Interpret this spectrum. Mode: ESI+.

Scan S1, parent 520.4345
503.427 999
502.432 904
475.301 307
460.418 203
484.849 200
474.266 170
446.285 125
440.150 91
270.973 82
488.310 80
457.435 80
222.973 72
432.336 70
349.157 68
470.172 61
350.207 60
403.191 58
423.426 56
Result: Ion formula probably C32H58NO4+. Much of the strong signal is not assigned to this ion. tR 2766 s.

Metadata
Source: Mus musculus
Acquired on: LTQ Orbitrap Velos
This injection: extract: MPLEx chloroform/methanol, lipid phase; strain: C57BL/6J; method: LC-MS/MS lipidomics, positive mode, C18 150 mm; time: 2 days; treatment: mock (PBS); material: brain cortex
Data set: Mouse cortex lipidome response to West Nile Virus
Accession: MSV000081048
